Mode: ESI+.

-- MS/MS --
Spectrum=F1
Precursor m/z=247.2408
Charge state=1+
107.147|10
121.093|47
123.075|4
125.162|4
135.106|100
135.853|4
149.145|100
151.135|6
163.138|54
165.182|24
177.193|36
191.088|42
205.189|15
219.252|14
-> Ion formula C18H31+; adduct and structure open. This scan alone may not settle the call. Much of the strong signal is not assigned to this ion. Eluted at 36.0 min.

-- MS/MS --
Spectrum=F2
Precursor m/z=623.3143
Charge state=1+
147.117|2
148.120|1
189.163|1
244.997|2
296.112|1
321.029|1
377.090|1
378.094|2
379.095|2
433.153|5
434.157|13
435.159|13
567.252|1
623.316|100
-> Tentative composition C33H51O7P2+. The selected precursor is its M+2 isotope peak. Eluted at 35.4 min.

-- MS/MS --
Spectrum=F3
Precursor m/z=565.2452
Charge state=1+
159.080|15 C11H11O+
213.163|9 C16H21+
215.143|37 C15H19O+
223.051|100 C11H12O3P+
241.062|13 C11H14O4P+
271.205|40 C19H27O+
279.114|68 C15H20O3P+
297.124|11 C15H22O4P+
335.176|15 C19H28O3P+
377.090|15 C15H23O7P2+
397.059|16 C17H19O7P2+
453.121|60 C21H27O7P2+
509.184|79 C25H35O7P2+ loss of C4H8
565.247|27 precursor
-> Tentative composition C29H43O7P2+. Eluted at 35.4 min.

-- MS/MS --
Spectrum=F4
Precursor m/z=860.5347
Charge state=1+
104.107|2
120.966|2
124.999|3
184.073|100 C5H15NO4P+
185.077|15
186.077|5
207.997|7
397.196|1
576.224|3
675.521|1
677.475|5
719.482|4
801.467|2
817.466|3
-> Tentative composition C48H79NO10P+. This ion alone may not settle the call. Eluted at 35.9 min.

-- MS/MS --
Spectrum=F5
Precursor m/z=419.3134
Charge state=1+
95.085|3
109.101|3
123.116|3
131.059|2
147.115|5
149.023|100 C8H5O3+
153.054|2
167.033|5 C8H7O4+
208.068|4
229.002|5
336.227|4
363.103|4
363.197|3
402.273|4
-> Likely formula C26H42O4 ([M+H]+, ion C26H43O4+). Likely class: Benzene and substituted derivatives. Eluted at 36.1 min.
Ranked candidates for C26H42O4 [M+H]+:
- Diisononyl phthalate, CC(C)CCCCCCOC(=O)c1ccccc1C(=O)OCCCCCCC(C)C 0.13
- Octyl decyl phthalate, CCCCCCCCCCOC(=O)c1ccccc1C(=O)OCCCCCCCC 0.07
- Dinonyl phthalate, CCCCCCCCCOC(=O)c1ccccc1C(=O)OCCCCCCCCC 0.06
- bis(2-ethylheptyl) benzene-1,2-dicarboxylate, CCCCCC(CC)COC(=O)c1ccccc1C(=O)OCC(CC)CCCCC 0.04
- 1-O-heptyl 2-O-(9-methyldecyl) benzene-1,2-dicarboxylate, CCCCCCCOC(=O)c1ccccc1C(=O)OCCCCCCCCC(C)C 0.03
- other 0.67

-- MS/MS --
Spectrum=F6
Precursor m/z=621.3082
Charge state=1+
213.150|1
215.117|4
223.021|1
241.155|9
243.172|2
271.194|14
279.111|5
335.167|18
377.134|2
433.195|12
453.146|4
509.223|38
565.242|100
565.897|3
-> Ion formula C33H51O7P2+; adduct and structure open. This scan alone may not settle the call. Eluted at 35.3 min.

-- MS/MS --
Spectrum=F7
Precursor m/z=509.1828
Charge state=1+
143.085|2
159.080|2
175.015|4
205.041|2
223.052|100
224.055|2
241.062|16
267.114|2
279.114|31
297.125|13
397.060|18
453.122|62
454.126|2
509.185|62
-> Reads as metal adduct ion. Eluted at 35.4 min.

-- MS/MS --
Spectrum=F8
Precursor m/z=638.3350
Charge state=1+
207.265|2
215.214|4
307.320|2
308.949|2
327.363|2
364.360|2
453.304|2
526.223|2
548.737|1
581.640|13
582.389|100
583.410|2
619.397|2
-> Tentative composition C33H54NO7P2+. This ion alone may not settle the call. Much of the strong signal is not assigned to this ion. Eluted at 35.3 min.

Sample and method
Species: Mus musculus
Mass spectrometer: LTQ Orbitrap Velos
This injection: time: 1 days; method: LC-MS/MS lipidomics, positive mode, C18 150 mm; strain: C57BL/6J; extract: MPLEx chloroform/methanol, lipid phase; treatment: West Nile virus E218A mutant; material: brain cortex
Study: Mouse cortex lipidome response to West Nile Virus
